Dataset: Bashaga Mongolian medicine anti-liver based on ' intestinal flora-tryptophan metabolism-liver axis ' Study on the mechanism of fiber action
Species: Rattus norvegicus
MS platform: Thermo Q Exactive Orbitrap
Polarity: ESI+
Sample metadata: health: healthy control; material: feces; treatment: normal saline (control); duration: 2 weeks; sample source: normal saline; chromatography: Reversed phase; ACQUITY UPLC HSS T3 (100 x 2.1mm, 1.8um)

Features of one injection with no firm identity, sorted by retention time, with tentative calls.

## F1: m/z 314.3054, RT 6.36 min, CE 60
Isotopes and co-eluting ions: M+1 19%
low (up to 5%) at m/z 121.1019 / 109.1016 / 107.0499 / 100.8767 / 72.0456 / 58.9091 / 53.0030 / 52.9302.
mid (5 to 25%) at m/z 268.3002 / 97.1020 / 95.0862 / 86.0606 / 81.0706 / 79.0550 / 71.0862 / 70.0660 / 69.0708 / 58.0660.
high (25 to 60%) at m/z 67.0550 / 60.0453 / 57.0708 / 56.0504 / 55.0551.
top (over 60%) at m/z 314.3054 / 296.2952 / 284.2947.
The ion is C19H40NO2+. Confidence 1.00.
Chance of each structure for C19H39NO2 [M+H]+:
0.10 2-amino-1-hydroxynonadecan-3-one, CCCCCCCCCCCCCCCCC(=O)C(N)CO
0.90 something else
Peak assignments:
53.0030 C3HO+
55.0551 C4H7+
56.0504 C3H6N+
57.0708 C4H9+
58.0660 C3H8N+
60.0453 C2H6NO+
67.0550 C5H7+
69.0708 C5H9+
70.0660 C4H8N+
71.0862 C5H11+
72.0456 C3H6NO+
79.0550 C6H7+
81.0706 C6H9+
86.0606 C4H8NO+
95.0862 C7H11+
97.1020 C7H13+
109.1016 C8H13+
121.1019 C9H13+
314.3054 precursor

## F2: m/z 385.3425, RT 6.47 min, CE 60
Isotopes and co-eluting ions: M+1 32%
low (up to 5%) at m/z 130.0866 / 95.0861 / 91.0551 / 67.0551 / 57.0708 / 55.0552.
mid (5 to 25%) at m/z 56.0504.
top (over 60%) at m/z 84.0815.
Likely formula C22H44N2O3 ([M+H]+, ion C22H45N2O3+). Class: Carboxylic acids and derivatives. Confidence 0.95.
Chance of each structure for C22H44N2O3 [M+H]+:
0.18 2-amino-6-(hexadecanoylamino)hexanoic acid, CCCCCCCCCCCCCCCC(=O)NCCCCC(N)C(=O)O
0.12 Lys-C16:0, CCCCCCCCCCCCCCCC(=O)NC(CCCCN)C(=O)O
0.70 something else
Peak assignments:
56.0504 C3H6N+
84.0815 C5H10N+

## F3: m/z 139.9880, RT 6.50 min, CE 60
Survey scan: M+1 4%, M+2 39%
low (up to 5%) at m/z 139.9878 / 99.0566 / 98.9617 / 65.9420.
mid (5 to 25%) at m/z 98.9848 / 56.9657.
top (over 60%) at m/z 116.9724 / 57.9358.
Reads as inorganic or metal-containing ion. Confidence 0.80.

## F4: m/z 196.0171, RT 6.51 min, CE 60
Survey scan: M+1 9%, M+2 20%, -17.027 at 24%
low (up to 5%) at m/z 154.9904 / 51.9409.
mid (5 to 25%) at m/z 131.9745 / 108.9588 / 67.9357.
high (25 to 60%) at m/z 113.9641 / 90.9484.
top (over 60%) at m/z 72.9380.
Reads as inorganic or metal-containing ion. Confidence 0.80.

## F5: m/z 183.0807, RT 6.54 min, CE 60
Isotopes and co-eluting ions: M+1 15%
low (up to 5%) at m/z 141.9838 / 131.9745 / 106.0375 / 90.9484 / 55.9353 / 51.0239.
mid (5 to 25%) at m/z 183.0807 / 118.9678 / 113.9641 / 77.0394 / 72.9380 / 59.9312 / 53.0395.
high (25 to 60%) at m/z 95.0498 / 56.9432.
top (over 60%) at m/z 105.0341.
[M+H]+ of C13H10O, probably Benzophenone, O=C(c1ccccc1)c1ccccc1. Class: Benzene and substituted derivatives. Confidence 0.89.
Chance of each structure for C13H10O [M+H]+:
0.89 Benzophenone, O=C(c1ccccc1)c1ccccc1
0.11 something else
Peak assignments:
53.0395 C4H5+
77.0394 C6H5+ phenyl
95.0498 C6H7O+
105.0341 C7H5O+ benzoyl
183.0807 precursor

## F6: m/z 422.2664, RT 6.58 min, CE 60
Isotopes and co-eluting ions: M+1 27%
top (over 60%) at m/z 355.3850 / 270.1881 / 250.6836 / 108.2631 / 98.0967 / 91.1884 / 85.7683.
Tentative composition C20H41NO6P+. A better scan would help confirm this. Much of the strong signal is not assigned to this ion.

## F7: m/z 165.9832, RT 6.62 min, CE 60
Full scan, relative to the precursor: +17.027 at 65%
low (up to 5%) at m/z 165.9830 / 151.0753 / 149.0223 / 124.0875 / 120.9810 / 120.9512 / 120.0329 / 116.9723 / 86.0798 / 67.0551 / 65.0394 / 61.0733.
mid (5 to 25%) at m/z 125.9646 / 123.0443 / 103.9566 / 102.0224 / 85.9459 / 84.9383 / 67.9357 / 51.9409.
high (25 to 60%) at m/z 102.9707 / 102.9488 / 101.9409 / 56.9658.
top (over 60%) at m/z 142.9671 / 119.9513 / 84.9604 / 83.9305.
Reads as inorganic or metal-containing ion. Confidence 0.80.

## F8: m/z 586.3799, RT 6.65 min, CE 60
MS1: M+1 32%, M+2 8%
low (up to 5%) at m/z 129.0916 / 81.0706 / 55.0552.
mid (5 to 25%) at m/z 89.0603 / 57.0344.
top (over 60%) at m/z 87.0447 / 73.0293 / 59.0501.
Tentative composition C27H56NO12+. This spectrum alone may not be enough to confirm it. Confidence 0.82.
Peak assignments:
57.0344 C3H5O+
59.0501 C3H7O+
73.0293 C3H5O2+
87.0447 C4H7O2+
89.0603 C4H9O2+

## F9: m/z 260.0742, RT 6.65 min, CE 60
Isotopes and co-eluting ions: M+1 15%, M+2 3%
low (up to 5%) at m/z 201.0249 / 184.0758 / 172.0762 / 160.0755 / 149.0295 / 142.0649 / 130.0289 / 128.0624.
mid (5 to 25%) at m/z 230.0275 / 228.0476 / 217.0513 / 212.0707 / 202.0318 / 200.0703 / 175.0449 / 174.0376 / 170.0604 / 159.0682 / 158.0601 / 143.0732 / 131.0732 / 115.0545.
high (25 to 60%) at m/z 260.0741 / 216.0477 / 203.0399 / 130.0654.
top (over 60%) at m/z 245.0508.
Likely formula C14H13NO2S ([M+H]+, ion C14H14NO2S+).

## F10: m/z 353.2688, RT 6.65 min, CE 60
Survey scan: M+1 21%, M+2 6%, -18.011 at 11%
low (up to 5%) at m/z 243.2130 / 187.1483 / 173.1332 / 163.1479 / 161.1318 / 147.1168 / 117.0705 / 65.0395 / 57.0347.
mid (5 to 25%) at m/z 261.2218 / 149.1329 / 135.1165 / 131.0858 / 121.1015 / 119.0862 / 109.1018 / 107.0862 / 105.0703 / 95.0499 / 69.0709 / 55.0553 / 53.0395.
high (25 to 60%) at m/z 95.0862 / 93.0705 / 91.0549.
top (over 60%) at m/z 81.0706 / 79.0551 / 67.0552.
Likely the lipid MG 18:3 (C21H36O4, [M+H]+). Confidence 0.77.
Peak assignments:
53.0395 C4H5+
55.0553 C4H7+
67.0552 C5H7+
69.0709 C5H9+
79.0551 C6H7+
81.0706 C6H9+
91.0549 C7H7+
93.0705 C7H9+
95.0499 C6H7O+
95.0862 C7H11+
105.0703 C8H9+
107.0862 C8H11+
109.1018 C8H13+
117.0705 C9H9+
119.0862 C9H11+
121.1015 C9H13+
131.0858 C10H11+
147.1168 C11H15+
149.1329 C11H17+
187.1483 C14H19+
261.2218 C18H29O+

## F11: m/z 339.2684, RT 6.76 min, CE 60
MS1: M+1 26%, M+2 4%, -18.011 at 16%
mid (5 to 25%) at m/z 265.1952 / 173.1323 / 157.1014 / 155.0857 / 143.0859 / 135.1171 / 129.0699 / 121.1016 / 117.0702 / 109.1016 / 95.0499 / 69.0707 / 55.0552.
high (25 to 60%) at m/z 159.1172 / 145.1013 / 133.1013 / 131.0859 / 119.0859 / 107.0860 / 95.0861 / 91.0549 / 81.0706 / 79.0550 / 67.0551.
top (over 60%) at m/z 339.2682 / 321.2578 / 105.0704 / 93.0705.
The ion is C24H35O+. Confidence 0.97.
Peak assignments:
55.0552 C4H7+
67.0551 C5H7+
69.0707 C5H9+
79.0550 C6H7+
81.0706 C6H9+
91.0549 C7H7+
93.0705 C7H9+
95.0499 C6H7O+
95.0861 C7H11+
105.0704 C8H9+
107.0860 C8H11+
109.1016 C8H13+
117.0702 C9H9+
119.0859 C9H11+
121.1016 C9H13+
129.0699 C10H9+
131.0859 C10H11+
133.1013 C10H13+
135.1171 C10H15+
143.0859 C11H11+
145.1013 C11H13+
155.0857 C12H11+
157.1014 C12H13+
159.1172 C12H15+
339.2682 precursor

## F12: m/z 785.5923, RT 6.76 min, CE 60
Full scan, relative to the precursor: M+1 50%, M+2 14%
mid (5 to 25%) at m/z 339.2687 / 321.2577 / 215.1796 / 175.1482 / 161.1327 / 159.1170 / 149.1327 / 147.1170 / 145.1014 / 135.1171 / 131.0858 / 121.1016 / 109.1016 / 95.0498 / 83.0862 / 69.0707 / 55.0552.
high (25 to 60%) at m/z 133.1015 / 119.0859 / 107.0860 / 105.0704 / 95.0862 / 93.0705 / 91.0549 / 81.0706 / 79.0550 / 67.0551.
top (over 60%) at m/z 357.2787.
The ion is C48H81O8+. Class: Steroids and steroid derivatives. Confidence 1.00.
Chance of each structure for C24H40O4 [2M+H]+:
0.30 Deoxycholic acid, CC(CCC(=O)O)C1CCC2C3CCC4CC(O)CCC4(C)C3CC(O)C12C
0.04 ChenoDeoxyCholic acid, CC(CCC(=O)O)C1CCC2C3C(O)CC4CC(O)CCC4(C)C3CCC12C
0.66 something else
Peak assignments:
55.0552 C4H7+
67.0551 C5H7+
69.0707 C5H9+
79.0550 C6H7+
81.0706 C6H9+
83.0862 C6H11+
91.0549 C7H7+
93.0705 C7H9+
95.0498 C6H7O+
95.0862 C7H11+
105.0704 C8H9+
107.0860 C8H11+
109.1016 C8H13+
119.0859 C9H11+
121.1016 C9H13+
131.0858 C10H11+
133.1015 C10H13+
135.1171 C10H15+
145.1014 C11H13+
147.1170 C11H15+
149.1327 C11H17+
159.1170 C12H15+
161.1327 C12H17+
175.1482 C13H19+

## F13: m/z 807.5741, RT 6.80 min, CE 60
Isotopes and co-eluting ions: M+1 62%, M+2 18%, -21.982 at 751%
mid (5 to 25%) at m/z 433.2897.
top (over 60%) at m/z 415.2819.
Tentative composition C48H80NaO8+.

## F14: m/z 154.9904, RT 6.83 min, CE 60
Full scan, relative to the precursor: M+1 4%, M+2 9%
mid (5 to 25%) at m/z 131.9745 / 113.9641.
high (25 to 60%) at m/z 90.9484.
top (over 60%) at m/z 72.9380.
Reads as inorganic or metal-containing ion. Confidence 0.80.

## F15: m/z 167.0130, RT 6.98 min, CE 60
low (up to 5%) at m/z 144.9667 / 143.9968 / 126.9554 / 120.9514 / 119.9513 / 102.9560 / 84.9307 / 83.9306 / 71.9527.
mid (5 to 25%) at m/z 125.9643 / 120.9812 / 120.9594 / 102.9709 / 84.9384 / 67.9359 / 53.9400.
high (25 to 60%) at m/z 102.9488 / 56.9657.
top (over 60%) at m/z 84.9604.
Reads as inorganic or metal-containing ion. Confidence 0.80.

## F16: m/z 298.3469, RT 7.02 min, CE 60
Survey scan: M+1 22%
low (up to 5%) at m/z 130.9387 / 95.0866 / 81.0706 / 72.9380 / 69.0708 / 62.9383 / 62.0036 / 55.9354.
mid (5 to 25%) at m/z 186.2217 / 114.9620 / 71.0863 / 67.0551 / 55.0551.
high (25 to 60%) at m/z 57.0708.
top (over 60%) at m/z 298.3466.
Low-mass fragments fit 95.0866 C7H11+, 81.0706 C6H9+, 71.0863 C5H11+, 69.0708 C5H9+, 67.0551 C5H7+, 57.0708 C4H9+.

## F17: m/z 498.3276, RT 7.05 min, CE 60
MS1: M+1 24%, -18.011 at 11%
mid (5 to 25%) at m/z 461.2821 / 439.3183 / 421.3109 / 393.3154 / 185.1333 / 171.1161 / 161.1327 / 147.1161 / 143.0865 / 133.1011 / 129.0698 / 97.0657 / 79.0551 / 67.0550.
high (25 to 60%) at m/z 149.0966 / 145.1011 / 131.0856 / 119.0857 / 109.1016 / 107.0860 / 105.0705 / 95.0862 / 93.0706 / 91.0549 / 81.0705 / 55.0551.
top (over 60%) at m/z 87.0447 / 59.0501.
Tentative composition C23H48NO10+. This spectrum alone may not be enough to confirm it. Confidence 0.59.
Peak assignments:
55.0551 C4H7+
59.0501 C3H7O+
67.0550 C5H7+
79.0551 C6H7+
81.0705 C6H9+
87.0447 C4H7O2+
91.0549 C7H7+
93.0706 C7H9+
95.0862 C7H11+
97.0657 C6H9O+
105.0705 C8H9+
107.0860 C8H11+
109.1016 C8H13+
119.0857 C9H11+
129.0698 C10H9+
131.0856 C10H11+
133.1011 C10H13+
143.0865 C11H11+
145.1011 C11H13+
149.0966 C10H13O+
161.1327 C12H17+
185.1333 C14H17+

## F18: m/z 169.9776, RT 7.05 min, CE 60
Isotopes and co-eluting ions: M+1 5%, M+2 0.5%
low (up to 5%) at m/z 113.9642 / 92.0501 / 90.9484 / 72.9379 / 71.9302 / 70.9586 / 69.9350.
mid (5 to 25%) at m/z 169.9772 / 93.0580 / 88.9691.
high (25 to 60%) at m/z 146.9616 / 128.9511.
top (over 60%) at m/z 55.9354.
Reads as inorganic or metal-containing ion. Confidence 0.80.

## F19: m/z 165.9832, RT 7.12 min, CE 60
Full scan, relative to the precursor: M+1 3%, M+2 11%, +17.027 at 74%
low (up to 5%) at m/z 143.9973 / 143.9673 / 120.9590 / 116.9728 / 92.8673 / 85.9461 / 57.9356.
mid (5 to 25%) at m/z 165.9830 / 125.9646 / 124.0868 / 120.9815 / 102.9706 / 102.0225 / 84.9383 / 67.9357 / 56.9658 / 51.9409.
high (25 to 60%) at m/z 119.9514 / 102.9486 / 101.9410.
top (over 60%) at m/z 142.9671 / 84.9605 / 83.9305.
Reads as inorganic or metal-containing ion. Confidence 0.80.
